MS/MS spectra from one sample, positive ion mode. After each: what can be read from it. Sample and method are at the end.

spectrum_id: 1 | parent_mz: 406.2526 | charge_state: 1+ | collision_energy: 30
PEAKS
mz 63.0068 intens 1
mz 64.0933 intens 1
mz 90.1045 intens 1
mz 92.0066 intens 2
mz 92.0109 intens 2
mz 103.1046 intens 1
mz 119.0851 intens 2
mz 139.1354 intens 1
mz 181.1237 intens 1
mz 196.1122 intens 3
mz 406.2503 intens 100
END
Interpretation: Composition C30H32N+; not identified further. This scan alone may not settle the call. Observed at 21.3 min.

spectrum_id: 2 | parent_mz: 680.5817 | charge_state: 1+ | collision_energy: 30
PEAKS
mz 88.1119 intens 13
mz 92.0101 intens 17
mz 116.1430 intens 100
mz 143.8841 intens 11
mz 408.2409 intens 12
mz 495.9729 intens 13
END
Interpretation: By mass alone: 116.1430 C7H18N+, 88.1119 C5H14N+. Ranked ion formulas (unconfirmed): C41H78NO6+ (63% of fragment height). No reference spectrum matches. Observed at 21.3 min.

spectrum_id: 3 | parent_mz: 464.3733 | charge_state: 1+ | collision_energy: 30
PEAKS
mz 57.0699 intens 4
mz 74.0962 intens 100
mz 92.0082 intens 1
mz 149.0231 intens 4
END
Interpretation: Best ion formula, uncertain: C28H50NO4+. (p = 0.78). Observed at 21.3 min.
Peaks:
74.0962: C4H12N+

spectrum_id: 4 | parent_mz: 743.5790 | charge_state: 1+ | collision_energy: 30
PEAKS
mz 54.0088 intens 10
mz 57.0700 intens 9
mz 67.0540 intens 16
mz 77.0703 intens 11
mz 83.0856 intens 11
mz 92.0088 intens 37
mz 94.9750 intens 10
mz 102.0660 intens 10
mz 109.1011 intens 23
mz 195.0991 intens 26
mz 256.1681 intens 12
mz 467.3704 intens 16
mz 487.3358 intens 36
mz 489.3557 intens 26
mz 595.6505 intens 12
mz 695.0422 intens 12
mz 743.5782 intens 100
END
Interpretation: Composition C44H80NaO7+; not identified further. This scan alone may not settle the call. Observed at 21.4 min.

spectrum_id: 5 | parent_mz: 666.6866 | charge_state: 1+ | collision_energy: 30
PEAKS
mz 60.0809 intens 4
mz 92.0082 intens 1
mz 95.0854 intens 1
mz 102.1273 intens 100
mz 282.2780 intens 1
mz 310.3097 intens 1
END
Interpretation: By mass alone: 102.1273 C6H16N+. Ranked ion formulas (unconfirmed): C42H88N3O2+ (93% of fragment height). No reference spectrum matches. Observed at 21.3 min.

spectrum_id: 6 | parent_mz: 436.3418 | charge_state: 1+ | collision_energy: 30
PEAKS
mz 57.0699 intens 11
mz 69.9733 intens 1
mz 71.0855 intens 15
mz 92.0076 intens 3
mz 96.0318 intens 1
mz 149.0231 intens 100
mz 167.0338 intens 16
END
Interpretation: C26H46NO4+; most likely C26H42O4 as [M+NH4]+. No structure assigned. (p = 0.93). Observed at 21.3 min.
Peaks:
57.0699: C4H9+
71.0855: C5H11+
149.0231: C8H5O3+
167.0338: C8H7O4+
Candidates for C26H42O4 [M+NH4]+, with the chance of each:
0.11 Dinonyl phthalate, CCCCCCCCCOC(=O)c1ccccc1C(=O)OCCCCCCCCC
0.05 Octyl decyl phthalate, CCCCCCCCCCOC(=O)c1ccccc1C(=O)OCCCCCCCC
0.04 1-O-heptyl 2-O-undecyl benzene-1,2-dicarboxylate, CCCCCCCCCCCOC(=O)c1ccccc1C(=O)OCCCCCCC
0.03 bis(2-ethylheptyl) benzene-1,2-dicarboxylate, CCCCCC(CC)COC(=O)c1ccccc1C(=O)OCC(CC)CCCCC
0.77 none of these

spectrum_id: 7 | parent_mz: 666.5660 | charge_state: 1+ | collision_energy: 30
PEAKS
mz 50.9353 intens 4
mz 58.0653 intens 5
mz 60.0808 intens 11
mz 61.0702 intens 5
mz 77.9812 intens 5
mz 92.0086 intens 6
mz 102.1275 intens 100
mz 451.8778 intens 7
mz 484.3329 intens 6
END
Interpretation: Best ion formula, uncertain: C40H76NO6+. This ion alone may not settle the call. (p = 0.50). Observed at 21.2 min.
Peaks:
58.0653: C3H8N+
60.0808: C3H10N+
102.1275: C6H16N+

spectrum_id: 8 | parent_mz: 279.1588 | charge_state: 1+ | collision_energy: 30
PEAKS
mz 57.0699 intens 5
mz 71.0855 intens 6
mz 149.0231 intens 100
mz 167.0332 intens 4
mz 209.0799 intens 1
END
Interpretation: [M+H]+ of C16H22O4; best candidate, uncertain: MEHP, CCCCC(CC)COC(=O)c1ccccc1C(=O)O. (p = 0.66). Observed at 21.2 min.
Peaks:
57.0699: C4H9+
71.0855: C5H11+
149.0231: C8H5O3+
Candidates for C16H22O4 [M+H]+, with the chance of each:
0.66 MEHP, CCCCC(CC)COC(=O)c1ccccc1C(=O)O
0.04 Octyl hydrogen phthalate, CCCCCCCCOC(=O)c1ccccc1C(=O)O
0.30 none of these

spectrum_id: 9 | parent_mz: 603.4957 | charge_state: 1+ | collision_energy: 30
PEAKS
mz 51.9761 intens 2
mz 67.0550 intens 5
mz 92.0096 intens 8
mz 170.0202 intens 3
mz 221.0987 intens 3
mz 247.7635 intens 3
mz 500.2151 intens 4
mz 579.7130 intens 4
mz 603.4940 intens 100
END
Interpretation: Composition C36H68NaO5+; not identified further. This ion alone may not settle the call. Observed at 21.3 min.

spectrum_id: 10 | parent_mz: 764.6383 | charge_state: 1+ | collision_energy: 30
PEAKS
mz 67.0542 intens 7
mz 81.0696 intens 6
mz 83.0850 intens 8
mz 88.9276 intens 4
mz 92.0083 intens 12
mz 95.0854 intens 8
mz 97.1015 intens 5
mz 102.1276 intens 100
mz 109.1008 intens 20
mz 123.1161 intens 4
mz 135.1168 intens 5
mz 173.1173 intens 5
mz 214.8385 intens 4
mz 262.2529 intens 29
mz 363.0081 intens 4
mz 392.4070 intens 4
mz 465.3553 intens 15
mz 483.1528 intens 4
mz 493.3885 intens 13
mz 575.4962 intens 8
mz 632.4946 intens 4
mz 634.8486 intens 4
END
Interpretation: Composition C46H86NO7+; not identified further. This scan alone may not settle the call. (p = 0.92). Observed at 21.2 min.
Peaks:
67.0542: C5H7+
81.0696: C6H9+
83.0850: C6H11+
95.0854: C7H11+
97.1015: C7H13+
109.1008: C8H13+
123.1161: C9H15+
135.1168: C10H15+
173.1173: C9H17O3+
262.2529: C18H32N+
465.3553: C28H49O5+
493.3885: C30H53O5+

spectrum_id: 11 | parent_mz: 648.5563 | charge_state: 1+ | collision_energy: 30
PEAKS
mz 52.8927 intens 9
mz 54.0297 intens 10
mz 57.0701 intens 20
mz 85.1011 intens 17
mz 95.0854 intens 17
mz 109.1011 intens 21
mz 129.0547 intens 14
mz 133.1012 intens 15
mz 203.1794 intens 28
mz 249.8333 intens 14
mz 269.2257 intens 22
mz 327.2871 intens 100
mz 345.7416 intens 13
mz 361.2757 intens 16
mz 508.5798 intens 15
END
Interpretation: Composition C40H74NO5+; not identified further. Observed at 21.2 min.

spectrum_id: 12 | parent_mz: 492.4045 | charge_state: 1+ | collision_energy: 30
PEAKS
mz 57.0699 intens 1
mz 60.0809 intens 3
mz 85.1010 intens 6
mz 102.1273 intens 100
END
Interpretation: Best ion formula, uncertain: C30H54NO4+. (p = 0.81). Observed at 21.3 min.
Peaks:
85.1010: C6H13+

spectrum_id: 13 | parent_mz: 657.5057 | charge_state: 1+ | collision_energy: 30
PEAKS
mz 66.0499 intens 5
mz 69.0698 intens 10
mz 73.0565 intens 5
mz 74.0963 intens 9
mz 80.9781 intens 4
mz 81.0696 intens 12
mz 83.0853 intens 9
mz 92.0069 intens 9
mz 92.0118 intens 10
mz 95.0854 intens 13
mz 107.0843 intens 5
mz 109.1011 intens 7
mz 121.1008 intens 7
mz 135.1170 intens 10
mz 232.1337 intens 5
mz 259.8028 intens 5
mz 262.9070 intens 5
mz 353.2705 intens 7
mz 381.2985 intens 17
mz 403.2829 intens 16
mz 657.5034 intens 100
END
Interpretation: Best ion formula, uncertain: C39H70NaO6+. Observed at 21.3 min.
Peaks:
69.0698: C5H9+
81.0696: C6H9+
83.0853: C6H11+
95.0854: C7H11+
107.0843: C8H11+
109.1011: C8H13+
121.1008: C9H13+
135.1170: C10H15+
381.2985: C23H41O4+
403.2829: C25H39O4+
657.5034: C39H70NaO6+ (precursor)

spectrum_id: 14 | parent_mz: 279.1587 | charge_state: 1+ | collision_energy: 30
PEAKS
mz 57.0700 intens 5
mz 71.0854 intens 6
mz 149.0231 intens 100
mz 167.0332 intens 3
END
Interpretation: [M+H]+ of C16H22O4; best candidate, uncertain: MEHP, CCCCC(CC)COC(=O)c1ccccc1C(=O)O. (p = 0.66). Observed at 21.4 min.
Peaks:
57.0700: C4H9+
71.0854: C5H11+
149.0231: C8H5O3+
Candidates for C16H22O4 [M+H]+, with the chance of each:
0.66 MEHP, CCCCC(CC)COC(=O)c1ccccc1C(=O)O
0.04 Octyl hydrogen phthalate, CCCCCCCCOC(=O)c1ccccc1C(=O)O
0.30 none of these

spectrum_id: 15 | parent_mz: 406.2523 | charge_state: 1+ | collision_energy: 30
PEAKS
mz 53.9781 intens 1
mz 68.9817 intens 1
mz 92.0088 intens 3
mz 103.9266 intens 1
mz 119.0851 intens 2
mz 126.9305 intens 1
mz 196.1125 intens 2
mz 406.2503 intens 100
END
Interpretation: Composition C30H32N+; not identified further. This scan alone may not settle the call. Observed at 21.4 min.

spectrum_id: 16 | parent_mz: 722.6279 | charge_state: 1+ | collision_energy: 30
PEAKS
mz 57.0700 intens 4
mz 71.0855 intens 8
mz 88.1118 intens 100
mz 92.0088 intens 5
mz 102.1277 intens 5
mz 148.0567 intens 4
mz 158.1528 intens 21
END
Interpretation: Ranked ion formulas (unconfirmed): C44H84NO6+ (66% of fragment height). Assuming C44H84NO6+: fragments: 158.1528 C9H20NO+, 71.0855 C5H11+. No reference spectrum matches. Observed at 21.3 min.

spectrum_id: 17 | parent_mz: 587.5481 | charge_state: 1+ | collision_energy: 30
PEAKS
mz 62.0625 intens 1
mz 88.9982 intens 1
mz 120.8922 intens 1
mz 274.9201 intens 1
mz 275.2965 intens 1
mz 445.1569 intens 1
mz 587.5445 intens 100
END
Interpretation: Composition C36H72N2NaO2+; not identified further. This ion alone may not settle the call. Observed at 21.3 min.

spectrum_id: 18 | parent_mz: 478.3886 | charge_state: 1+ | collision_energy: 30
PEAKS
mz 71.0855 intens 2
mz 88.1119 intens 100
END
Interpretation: Best ion formula, uncertain: C29H52NO4+. (p = 0.81). Observed at 21.4 min.
Peaks:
88.1119: C5H14N+

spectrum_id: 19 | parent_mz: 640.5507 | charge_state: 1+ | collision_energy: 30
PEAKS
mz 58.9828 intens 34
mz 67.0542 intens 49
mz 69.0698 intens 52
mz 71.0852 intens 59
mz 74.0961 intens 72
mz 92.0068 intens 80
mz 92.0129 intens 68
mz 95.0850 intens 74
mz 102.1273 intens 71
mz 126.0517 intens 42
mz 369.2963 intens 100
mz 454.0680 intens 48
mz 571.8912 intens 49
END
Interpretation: Composition C38H74NO6+; not identified further. This scan alone may not settle the call. (p = 0.91). Observed at 21.3 min.
Peaks:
67.0542: C5H7+
69.0698: C5H9+
71.0852: C5H11+
95.0850: C7H11+

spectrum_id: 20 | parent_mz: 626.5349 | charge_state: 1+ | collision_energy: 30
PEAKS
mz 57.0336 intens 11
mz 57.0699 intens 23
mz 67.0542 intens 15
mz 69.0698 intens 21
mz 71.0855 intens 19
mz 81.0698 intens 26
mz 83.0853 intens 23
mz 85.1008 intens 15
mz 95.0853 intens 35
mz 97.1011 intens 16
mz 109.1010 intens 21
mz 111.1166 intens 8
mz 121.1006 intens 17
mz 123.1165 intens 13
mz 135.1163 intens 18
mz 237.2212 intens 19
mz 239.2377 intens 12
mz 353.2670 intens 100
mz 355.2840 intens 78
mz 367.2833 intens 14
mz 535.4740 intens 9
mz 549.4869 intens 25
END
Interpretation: Best ion formula, uncertain: C37H72NO6+. Observed at 21.4 min.
Peaks:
57.0336: C3H5O+
57.0699: C4H9+
67.0542: C5H7+
69.0698: C5H9+
71.0855: C5H11+
81.0698: C6H9+
83.0853: C6H11+
85.1008: C6H13+
95.0853: C7H11+
97.1011: C7H13+
109.1010: C8H13+
111.1166: C8H15+
121.1006: C9H13+
123.1165: C9H15+
135.1163: C10H15+
237.2212: C16H29O+
353.2670: C21H37O4+
355.2840: C21H39O4+
367.2833: C22H39O4+
549.4869: C35H65O4+ (loss of C2H7NO2)

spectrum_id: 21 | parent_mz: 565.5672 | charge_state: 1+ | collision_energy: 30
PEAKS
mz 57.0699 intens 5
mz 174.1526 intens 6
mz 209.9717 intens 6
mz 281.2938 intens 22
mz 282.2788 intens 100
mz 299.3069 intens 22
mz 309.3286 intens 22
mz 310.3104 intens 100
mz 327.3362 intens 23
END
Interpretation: Tentatively N-[2-(hexadecanoylamino)ethyl]octadecanamide, CCCCCCCCCCCCCCCCCC(=O)NCCNC(=O)CCCCCCCCCCCCCCC or a related isomer (C36H72N2O2, [M+H]+). Class: Fatty Acyls. (p = 0.64). Observed at 21.3 min.
Peaks:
57.0699: C4H9+
281.2938: C18H37N2+
282.2788: C18H36NO+
310.3104: C20H40NO+
327.3362: C20H43N2O+
Candidates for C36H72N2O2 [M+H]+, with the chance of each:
0.64 N-[2-(hexadecanoylamino)ethyl]octadecanamide, CCCCCCCCCCCCCCCCCC(=O)NCCNC(=O)CCCCCCCCCCCCCCC
0.36 none of these

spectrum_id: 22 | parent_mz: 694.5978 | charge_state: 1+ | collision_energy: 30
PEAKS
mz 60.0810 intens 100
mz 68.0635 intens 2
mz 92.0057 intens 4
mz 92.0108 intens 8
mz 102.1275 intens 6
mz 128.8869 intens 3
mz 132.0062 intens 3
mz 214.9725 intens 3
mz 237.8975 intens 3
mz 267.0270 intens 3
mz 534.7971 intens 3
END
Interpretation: Best ion formula, uncertain: C42H80NO6+. This scan alone may not settle the call. (p = 0.71). Observed at 21.3 min.

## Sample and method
Source: Mus musculus
MS platform: Thermo Q Exactive Orbitrap
Preparation in this study: Modified Folch extraction (methanol/chloroform/water 5:5:2) with internal standards; UHPLC on Accucore C30 column, Q Exactive Orbitrap, positive mode, full MS 200-2000 m/z with data-dependent MS2.
Genotype: wild type
Treatment: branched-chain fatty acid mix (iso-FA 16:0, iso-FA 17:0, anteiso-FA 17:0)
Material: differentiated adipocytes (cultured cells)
Time: 96 h
Dose: 100 uM
Strain: 3T3-L1
Study: Quantifying acyl-chain diversity in isobaric compound lipids containing monomethyl branched-chain fatty acids
